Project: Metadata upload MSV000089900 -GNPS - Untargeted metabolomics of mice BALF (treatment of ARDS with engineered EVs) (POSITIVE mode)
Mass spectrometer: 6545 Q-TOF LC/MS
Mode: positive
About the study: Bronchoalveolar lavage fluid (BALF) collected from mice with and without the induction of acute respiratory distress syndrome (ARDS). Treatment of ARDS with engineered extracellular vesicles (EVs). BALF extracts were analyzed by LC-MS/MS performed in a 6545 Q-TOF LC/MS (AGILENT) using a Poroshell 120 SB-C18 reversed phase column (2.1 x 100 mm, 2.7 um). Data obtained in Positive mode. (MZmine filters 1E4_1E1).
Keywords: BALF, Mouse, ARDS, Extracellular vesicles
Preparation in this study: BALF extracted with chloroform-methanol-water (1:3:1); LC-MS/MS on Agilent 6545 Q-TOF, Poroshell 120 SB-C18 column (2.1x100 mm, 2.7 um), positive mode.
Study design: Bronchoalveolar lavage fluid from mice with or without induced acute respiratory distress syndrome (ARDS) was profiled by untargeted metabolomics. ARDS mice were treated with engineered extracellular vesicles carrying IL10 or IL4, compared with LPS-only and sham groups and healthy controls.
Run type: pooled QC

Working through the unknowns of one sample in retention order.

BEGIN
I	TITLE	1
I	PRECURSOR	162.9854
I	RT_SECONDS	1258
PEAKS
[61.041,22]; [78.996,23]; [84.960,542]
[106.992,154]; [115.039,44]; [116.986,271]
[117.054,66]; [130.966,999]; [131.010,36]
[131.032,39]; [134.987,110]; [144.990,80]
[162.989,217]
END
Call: Reads as inorganic or metal-containing ion. Estimated probability 0.80.

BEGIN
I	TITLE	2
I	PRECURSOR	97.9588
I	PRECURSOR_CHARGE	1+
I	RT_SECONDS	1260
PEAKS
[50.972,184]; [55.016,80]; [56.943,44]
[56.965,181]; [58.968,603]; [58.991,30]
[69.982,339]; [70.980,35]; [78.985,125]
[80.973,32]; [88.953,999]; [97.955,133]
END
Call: Reads as inorganic or metal-containing ion. Estimated probability 0.80.

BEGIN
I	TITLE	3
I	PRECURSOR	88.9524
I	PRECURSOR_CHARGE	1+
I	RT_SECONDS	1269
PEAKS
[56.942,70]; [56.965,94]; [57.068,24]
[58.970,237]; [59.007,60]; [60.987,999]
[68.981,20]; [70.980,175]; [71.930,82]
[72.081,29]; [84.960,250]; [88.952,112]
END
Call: Reads as inorganic or metal-containing ion. Estimated probability 0.80.

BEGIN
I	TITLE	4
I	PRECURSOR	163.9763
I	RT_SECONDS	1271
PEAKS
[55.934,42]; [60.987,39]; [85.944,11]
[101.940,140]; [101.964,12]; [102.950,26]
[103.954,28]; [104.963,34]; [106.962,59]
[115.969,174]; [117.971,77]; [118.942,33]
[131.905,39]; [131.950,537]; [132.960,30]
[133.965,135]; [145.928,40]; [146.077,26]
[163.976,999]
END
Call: Reads as inorganic or metal-containing ion. Estimated probability 0.80.

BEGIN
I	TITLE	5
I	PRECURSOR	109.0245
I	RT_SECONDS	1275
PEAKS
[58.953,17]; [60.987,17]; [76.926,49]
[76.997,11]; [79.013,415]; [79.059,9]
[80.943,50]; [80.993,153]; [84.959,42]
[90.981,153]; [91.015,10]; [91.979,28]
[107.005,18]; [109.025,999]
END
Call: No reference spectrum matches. No formula scored well. Precursor loses C2H4 to 80.993, CH2O to 79.013.

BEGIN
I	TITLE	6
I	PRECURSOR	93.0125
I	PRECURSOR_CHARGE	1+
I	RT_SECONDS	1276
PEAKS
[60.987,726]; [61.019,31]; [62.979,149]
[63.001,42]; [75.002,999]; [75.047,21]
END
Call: Ion formula probably CH5N2OS+. This ion alone may not settle the call.

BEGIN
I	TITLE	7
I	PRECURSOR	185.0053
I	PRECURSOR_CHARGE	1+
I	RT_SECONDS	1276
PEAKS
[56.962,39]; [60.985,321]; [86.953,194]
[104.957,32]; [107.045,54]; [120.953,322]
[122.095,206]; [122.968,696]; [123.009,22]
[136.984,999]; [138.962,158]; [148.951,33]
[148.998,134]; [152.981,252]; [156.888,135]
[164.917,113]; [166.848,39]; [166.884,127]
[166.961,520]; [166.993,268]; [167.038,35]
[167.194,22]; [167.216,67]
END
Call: Reads as inorganic or metal-containing ion. Estimated probability 0.80.

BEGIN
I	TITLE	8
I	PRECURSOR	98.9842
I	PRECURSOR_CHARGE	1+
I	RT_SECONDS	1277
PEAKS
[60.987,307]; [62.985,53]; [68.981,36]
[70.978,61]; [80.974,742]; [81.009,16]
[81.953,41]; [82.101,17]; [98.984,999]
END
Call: Reads as inorganic or metal-containing ion. A better scan would help confirm this. Estimated probability 0.78.
